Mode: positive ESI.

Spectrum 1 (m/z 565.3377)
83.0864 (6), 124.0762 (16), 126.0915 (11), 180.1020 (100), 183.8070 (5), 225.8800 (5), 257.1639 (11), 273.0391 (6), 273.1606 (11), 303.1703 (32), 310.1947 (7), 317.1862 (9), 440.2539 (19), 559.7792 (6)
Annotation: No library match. Candidate ion formulas, none certain: C32H45N4O5+, score 0.08. Low-mass fragments fit 126.0915 C7H12NO+, 124.0762 C7H10NO+, 83.0864 C6H11+. RT 4.0 min.

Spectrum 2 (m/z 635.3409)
148.0734 (17, C7H11NNaO+), 202.0840 (43, C10H13NNaO2+), 204.0632 (9, C9H11NNaO3+), 206.0788 (15, C9H13NNaO3+), 327.1672 (20), 331.1627 (100)
Annotation: C33H48N4NaO7+; most likely C33H48N4O7 as [M+Na]+. No structure assigned. A better scan would help confirm this. Estimated probability 0.76. RT 3.8 min.

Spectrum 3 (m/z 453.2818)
81.0706 (3, C6H9+), 95.0861 (5, C7H11+), 97.1016 (3, C7H13+), 107.0857 (3, C8H11+), 109.1016 (4, C8H13+), 119.0859 (4, C9H11+), 121.1017 (3, C9H13+), 135.1175 (4, C10H15+), 145.1013 (3, C11H13+), 147.1170 (3, C11H15+), 161.1319 (2, C12H17+), 175.1485 (3, C13H19+), 183.1171 (3, C14H15+), 351.2522 (6), 375.2513 (4, C21H36NaO4+ loss of C2H6O3), 393.2606 (16, C21H38NaO5+ loss of C2H4O2), 435.3265 (6), 453.2827 (100, precursor)
Annotation: C23H42NaO7+; most likely C23H42O7 as [M+Na]+. No structure assigned. A better scan would help confirm this. Estimated probability 0.80. RT 4.1 min.

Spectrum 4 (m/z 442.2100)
55.0550 (3, C4H7+), 75.0744 (2), 84.0813 (6, C5H10N+), 126.0915 (7, C7H12NO+), 130.0653 (6, C9H8N+), 130.0861 (4, C6H12NO2+), 146.0578 (5, C7H9NNaO+), 147.0656 (4), 188.0685 (14, C9H11NNaO2+), 189.0762 (10, C9H12NNaO2+•), 202.0841 (41, C10H13NNaO2+), 313.1526 (21, C16H22N2NaO3+ loss of C9H7N), 317.1263 (49, C18H18N2NaO2+ loss of C7H11NO), 325.1524 (19, C17H22N2NaO3+ loss of C8H7N), 442.2105 (100, precursor)
Annotation: C25H29N3NaO3+; most likely C25H29N3O3 as [M+Na]+. No structure assigned. A better scan would help confirm this. Estimated probability 0.73. RT 4.1 min.

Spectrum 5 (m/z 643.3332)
83.0861 (14, C6H11+), 108.0812 (29, C7H10N+), 112.0396 (22, C5H6NO2+), 126.0913 (34, C7H12NO+), 150.0914 (56, C9H12NO+), 162.0918 (16, C10H12NO+), 166.0858 (21, C9H12NO2+), 168.1018 (35, C9H14NO2+), 180.1019 (100, C10H14NO2+), 206.0818 (27, C11H12NO3+), 275.1756 (40, C16H23N2O2+), 303.1700 (87, C17H23N2O3+), 331.1649 (32, C18H23N2O4+), 375.1546 (16, C19H23N2O6+), 431.1841 (13, C22H27N2O7+), 432.2132 (30, C22H30N3O6+), 433.1981 (23, C22H29N2O7+), 500.2352 (21)
Annotation: Best ion formula, uncertain: C33H47N4O9+. A better scan would help confirm this. Estimated probability 0.73. RT 3.8 min.

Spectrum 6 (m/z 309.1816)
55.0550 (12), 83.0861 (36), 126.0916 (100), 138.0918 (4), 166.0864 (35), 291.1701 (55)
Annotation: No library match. Candidate ion formulas, none certain: C16H25N2O4+, score 0.87. Top candidate: [M+H]+ of C16H24N2O4. If C16H25N2O4+: peaks explained: 291.1701 C16H23N2O3+, 166.0864 C9H12NO2+, 138.0918 C8H12NO+, 126.0916 C7H12NO+, 83.0861 C6H11+, 55.0550 C4H7+. RT 3.8 min.

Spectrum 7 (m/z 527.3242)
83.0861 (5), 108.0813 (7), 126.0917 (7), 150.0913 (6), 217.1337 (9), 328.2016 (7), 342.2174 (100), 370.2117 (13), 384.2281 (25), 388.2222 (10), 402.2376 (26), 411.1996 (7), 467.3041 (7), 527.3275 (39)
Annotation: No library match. Formula: undetermined. Low-mass fragments fit 126.0917 C7H12NO+, 108.0813 C7H10N+. RT 4.1 min.

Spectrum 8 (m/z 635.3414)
77.0664 (5), 80.9610 (5), 148.0735 (36, C7H11NNaO+), 190.0836 (13, C9H13NNaO2+), 202.0839 (100, C10H13NNaO2+), 218.1170 (7, C13H16NO2+), 220.1800 (5), 281.1634 (8, C16H22N2NaO+), 313.1516 (21), 315.1673 (74), 325.1501 (8), 327.1694 (40), 327.7307 (5), 331.1607 (8), 480.2455 (10, C25H35N3NaO5+ loss of C8H13NO2), 492.2448 (17), 515.1050 (6), 617.3300 (17, C33H46N4NaO6+ loss of H2O)
Annotation: Best ion formula, uncertain: C33H48N4NaO7+. Estimated probability 0.69. RT 4.2 min.

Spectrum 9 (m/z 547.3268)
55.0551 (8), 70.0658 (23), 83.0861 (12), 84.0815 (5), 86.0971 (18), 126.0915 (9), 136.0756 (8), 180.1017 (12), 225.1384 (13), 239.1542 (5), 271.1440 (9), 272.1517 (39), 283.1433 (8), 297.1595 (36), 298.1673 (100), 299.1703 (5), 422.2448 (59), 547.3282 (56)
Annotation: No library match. Formula: undetermined. Low-mass fragments fit 86.0971 C5H12N+, 84.0815 C5H10N+, 83.0861 C6H11+, 70.0658 C4H8N+, 55.0551 C4H7+. Commonly read as 86.0971 (leucine or isoleucine immonium), 70.0658 (proline immonium), though other structures fit. RT 3.6 min.

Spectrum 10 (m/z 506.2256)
86.0971 (9, C5H12N+), 126.0920 (5, C7H12NO+), 132.9842 (5), 137.0466 (5, C7H7NO2+•), 146.0582 (7, C7H9NNaO+), 166.0869 (6, C9H12NO2+), 168.1032 (5, C9H14NO2+), 202.0839 (30, C10H13NNaO2+), 216.0635 (12, C10H11NNaO3+), 217.0709 (4, C9H13O6+), 313.1519 (29, C16H22N2NaO3+ loss of C10H11NO3), 325.1526 (12, C17H22N2NaO3+ loss of C9H11NO3), 337.1530 (7, C18H22N2NaO3+ loss of C8H11NO3), 381.1419 (5, C19H22N2NaO5+ loss of C7H11NO), 383.7968 (5), 465.7332 (6), 496.4983 (4), 506.2264 (100, precursor)
Annotation: C26H33N3NaO6+; most likely C26H33N3O6 as [M+Na]+. No structure assigned. Estimated probability 0.81. RT 3.7 min.

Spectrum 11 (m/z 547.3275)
255.1492 (71, C16H19N2O+), 271.1443 (4, C16H19N2O2+), 422.2439 (100, C25H32N3O3+ loss of C7H11NO), 547.3271 (32, precursor)
Annotation: C32H43N4O4+; most likely C32H42N4O4 as [M+H]+. No structure assigned. Likely class: Tetrapyrroles and derivatives. Estimated probability 0.79. RT 4.2 min.

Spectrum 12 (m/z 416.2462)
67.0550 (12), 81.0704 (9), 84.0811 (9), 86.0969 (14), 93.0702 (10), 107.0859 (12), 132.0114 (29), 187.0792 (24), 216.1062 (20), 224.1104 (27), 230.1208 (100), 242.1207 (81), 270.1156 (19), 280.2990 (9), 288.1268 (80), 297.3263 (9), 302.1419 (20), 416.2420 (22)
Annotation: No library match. Candidate ion formulas, none certain: C21H38NO5S+, score 0.81. Top candidate: [M+H]+ of C21H37NO5S. If C21H38NO5S+: fragment formulas: 302.1419 C14H24NO4S+, 288.1268 C13H22NO4S+, 280.2990 C19H38N+, 270.1156 C13H20NO3S+, 242.1207 C12H20NO2S+, 230.1208 C11H20NO2S+, 224.1104 C12H18NOS+, 216.1062 C10H18NO2S+, 187.0792 C9H15O2S+, 132.0114 C4H6NO2S+, 107.0859 C8H11+, 93.0702 C7H9+, 86.0969 C5H12N+, 84.0811 C5H10N+, 81.0704 C6H9+, 67.0550 C5H7+. RT 3.9 min.

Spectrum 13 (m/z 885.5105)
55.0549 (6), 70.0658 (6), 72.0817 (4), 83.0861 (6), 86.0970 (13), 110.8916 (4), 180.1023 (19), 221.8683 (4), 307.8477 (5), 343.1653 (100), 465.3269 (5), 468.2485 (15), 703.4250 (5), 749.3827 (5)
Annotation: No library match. Formula: undetermined. Low-mass fragments fit 86.0970 C5H12N+, 83.0861 C6H11+, 70.0658 C4H8N+, 55.0549 C4H7+. RT 3.9 min.

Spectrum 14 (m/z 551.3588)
83.0862 (8, C6H11+), 122.0967 (6, C8H12N+), 126.0915 (9, C7H12NO+), 136.1121 (5, C9H14N+), 166.0864 (6, C9H12NO2+), 180.1020 (6, C10H14NO2+), 300.1827 (7), 301.1909 (100, C18H25N2O2+), 426.2751 (79, C25H36N3O3+ loss of C7H11NO), 551.3593 (62, precursor)
Annotation: Best ion formula, uncertain: C32H47N4O4+. Estimated probability 0.50. RT 3.8 min.

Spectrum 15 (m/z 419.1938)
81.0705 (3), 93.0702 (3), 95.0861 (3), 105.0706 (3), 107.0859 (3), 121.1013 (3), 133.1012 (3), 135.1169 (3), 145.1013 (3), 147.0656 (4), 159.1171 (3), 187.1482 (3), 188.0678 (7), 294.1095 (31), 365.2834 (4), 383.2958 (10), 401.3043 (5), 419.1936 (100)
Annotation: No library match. Formula: undetermined. Low-mass fragments fit 159.1171 C12H15+, 145.1013 C11H13+, 135.1169 C10H15+, 133.1012 C10H13+, 121.1013 C9H13+, 107.0859 C8H11+, 105.0706 C8H9+, 95.0861 C7H11+, 93.0702 C7H9+, 81.0705 C6H9+. RT 3.7 min.

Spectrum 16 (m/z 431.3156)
81.0705 (15, C6H9+), 95.0860 (22, C7H11+), 107.0860 (16, C8H11+), 109.1016 (15, C8H13+), 119.0858 (17, C9H11+), 121.1015 (19, C9H13+), 133.1012 (13, C10H13+), 135.1167 (14, C10H15+), 149.1328 (13, C11H17+), 159.1173 (17, C12H15+), 161.1327 (19, C12H17+), 173.1324 (13, C13H17+), 180.1019 (45), 181.1051 (37), 187.1481 (13, C14H19+), 395.2946 (43, C27H39O2+ loss of 2 H2O), 413.3060 (34, C27H41O3+ loss of H2O), 431.3178 (100, precursor)
Annotation: Composition C27H43O4+; not identified further. Estimated probability 1.00. RT 4.0 min.

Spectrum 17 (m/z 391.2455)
57.0705 (1, C4H9+), 71.0861 (4, C5H11+), 81.0704 (1, C6H9+), 93.0702 (1, C7H9+), 131.0854 (1, C10H11+), 145.1017 (2, C11H13+), 149.0234 (17, C8H5O3+), 167.0345 (2, C8H7O4+), 169.1003 (1), 213.1625 (1), 266.1385 (2), 309.2577 (2), 310.2623 (3), 331.2244 (25, C19H32NaO3+ loss of C2H4O2), 355.2621 (5), 373.2738 (2), 376.7343 (1), 391.2461 (100, precursor)
Annotation: C21H36NaO5+; most likely C21H36O5 as [M+Na]+. No structure assigned. Estimated probability 0.76. RT 4.2 min.

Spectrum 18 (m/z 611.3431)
108.0812 (13, C7H10N+), 126.0914 (6, C7H12NO+), 150.0914 (31, C9H12NO+), 168.1020 (100, C9H14NO2+), 180.1021 (14, C10H14NO2+), 275.1750 (22, C16H23N2O2+), 293.1857 (48, C16H25N2O3+), 301.1546 (5, C17H21N2O3+), 343.1649 (5, C19H23N2O4+)
Annotation: C33H47N4O7+; most likely C33H46N4O7 as [M+H]+. No structure assigned. A better scan would help confirm this. Estimated probability 0.78. RT 4.0 min.

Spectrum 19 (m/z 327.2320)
81.0705 (11, C6H9+), 95.0862 (10, C7H11+), 105.0703 (8, C8H9+), 121.1014 (16, C9H13+), 131.0860 (9, C10H11+ loss of C12H20O2), 133.1018 (9, C10H13+ loss of C12H18O2), 135.1171 (15, C10H15+ loss of C12H16O2), 145.1015 (10, C11H13+ loss of C11H18O2), 147.1170 (21, C11H15+ loss of C11H16O2), 159.1168 (27, C12H15+ loss of C10H16O2), 161.1327 (8, C12H17+ loss of C10H14O2), 171.1176 (8, C13H15+ loss of C9H16O2), 185.1331 (11, C14H17+ loss of C8H14O2), 202.0835 (15), 213.1635 (16, C16H21+ loss of C6H10O2), 253.0858 (30), 309.2223 (16, C22H29O+ loss of H2O), 327.2328 (100, precursor)
Annotation: Composition C22H31O2+; not identified further. Estimated probability 0.96. RT 4.0 min.

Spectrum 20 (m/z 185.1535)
55.0550 (21, C4H7+ loss of C7H14O2), 57.0343 (18, C3H5O+ loss of C8H16O), 57.0707 (31, C4H9+ loss of C7H12O2), 69.0706 (79, C5H9+ loss of C6H12O2), 81.0704 (37, C6H9+ loss of C5H12O2), 83.0862 (85, C6H11+ loss of C5H10O2), 85.0653 (21, C5H9O+ loss of C6H12O), 93.0704 (42, C7H9+ loss of C4H12O2), 95.0857 (25, C7H11+ loss of C4H10O2), 97.0653 (35, C6H9O+ loss of C5H12O), 97.1016 (24, C7H13+ loss of C4H8O2), 107.0858 (43, C8H11+ loss of C3H10O2), 109.1016 (26, C8H13+ loss of C3H8O2), 111.0808 (36, C7H11O+ loss of C4H10O), 121.1016 (24, C9H13+ loss of C2H8O2), 125.1326 (16, C9H17+ loss of C2H4O2), 149.1326 (100, C11H17+ loss of 2 H2O), 167.1432 (48, C11H19O+ loss of H2O)
Annotation: Likely delta-Undecalactone, CCCCCCC1CCCC(=O)O1 or a close isomer (C11H20O2, [M+H]+). Estimated probability 0.79. RT 3.9 min.
Candidates, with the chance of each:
  delta-Undecalactone, CCCCCCC1CCCC(=O)O1 as [M+H]+ 16%
  11-hydroxyundecanoic acid, O=C(O)CCCCCCCCCCO as [M+H-H2O]+ 6%
  CCCCCCC1(C)CCC(=O)O1 as [M+H]+ 4%
  not listed 74%

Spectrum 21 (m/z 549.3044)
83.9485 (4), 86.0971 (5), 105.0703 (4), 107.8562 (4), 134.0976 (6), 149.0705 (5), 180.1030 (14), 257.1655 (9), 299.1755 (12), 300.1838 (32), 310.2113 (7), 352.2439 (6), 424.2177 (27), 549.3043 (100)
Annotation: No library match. Formula: undetermined. Low-mass fragments fit 105.0703 C8H9+, 86.0971 C5H12N+. Commonly read as 86.0971 (leucine or isoleucine immonium), though other structures fit. RT 4.1 min.

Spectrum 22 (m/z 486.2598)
55.0550 (5, C4H7+), 83.0863 (11, C6H11+), 86.0975 (4, C5H12N+), 126.0921 (13, C7H12NO+), 140.1076 (10, C8H14NO+), 180.1023 (14, C10H14NO2+), 182.0818 (13, C9H12NO3+), 273.1245 (7, C15H17N2O3+), 287.1388 (5, C16H19N2O3+ loss of C10H17NO3), 301.1545 (8, C17H21N2O3+ loss of C9H15NO3), 329.1508 (4, C18H21N2O4+ loss of C8H15NO2), 345.1445 (10, C18H21N2O5+ loss of C8H15NO), 346.1526 (18, C18H22N2O5+•), 361.1761 (59, C19H25N2O5+ loss of C7H11NO), 408.2242 (4), 425.9121 (3), 426.2378 (10, C24H32N3O4+ loss of C2H4O2), 486.2595 (100, precursor)
Annotation: Best ion formula, uncertain: C26H36N3O6+. Estimated probability 0.72. RT 3.9 min.

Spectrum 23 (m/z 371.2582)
60.0451 (11), 81.0704 (11, C6H9+), 93.0705 (7, C7H9+), 95.0861 (13, C7H11+), 101.0602 (8, C5H9O2+), 107.0858 (17, C8H11+), 121.1014 (9, C9H13+), 145.1011 (15, C11H13+), 157.1015 (12, C12H13+), 159.1167 (14, C12H15+), 197.1328 (9, C15H17+ loss of C9H18O3), 213.1626 (7), 235.2251 (9), 245.1528 (9, C16H21O2+ loss of C8H14O), 253.1954 (7, C19H25+ loss of C5H10O3), 335.2373 (10, C24H31O+ loss of 2 H2O), 353.2485 (53, C24H33O2+ loss of H2O), 371.2581 (100, precursor)
Annotation: C24H35O3+; most likely C24H38O5 as [M+H-2H2O]+. No structure assigned. Likely class: Steroids and steroid derivatives. Estimated probability 0.82. RT 3.7 min.
Candidates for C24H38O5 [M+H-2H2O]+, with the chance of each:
  CC(CCC(=O)O)C1CCC2C3C(=CC(O)C12C)C1(C)CCC(O)CC1CC3O 18%
  not listed 82%

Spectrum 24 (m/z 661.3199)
148.0732 (13, C7H11NNaO+), 180.1020 (6, C10H14NO2+), 190.0475 (4, C8H9NNaO3+), 190.0840 (5, C9H13NNaO2+), 202.0841 (57, C10H13NNaO2+), 315.1680 (37), 327.1671 (11), 357.1422 (100), 369.1433 (10)
Annotation: Best ion formula, uncertain: C34H46N4NaO8+. Likely class: Tetrapyrroles and derivatives. Estimated probability 0.70. RT 3.9 min.

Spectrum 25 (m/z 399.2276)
107.0495 (32, C7H7O+), 108.0811 (16, C7H10N+), 150.0913 (14, C9H12NO+), 168.1019 (100, C9H14NO2+), 274.1436 (13, C16H20NO3+ loss of C7H11NO), 275.1751 (14, C16H23N2O2+ loss of C7H8O2), 293.1857 (34, C16H25N2O3+ loss of C7H6O)
Annotation: C23H31N2O4+; most likely C23H30N2O4 as [M+H]+. No structure assigned. Estimated probability 0.85. RT 3.8 min.

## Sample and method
Sample origin: Homo sapiens
Instrument: Q Exactive
Clinical group: rheumatoid arthritis
Treatment: anti-inflammatory diet
Extract: methanol-water (1:1)
Method: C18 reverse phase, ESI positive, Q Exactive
Time: visit T3
Material: feces
Data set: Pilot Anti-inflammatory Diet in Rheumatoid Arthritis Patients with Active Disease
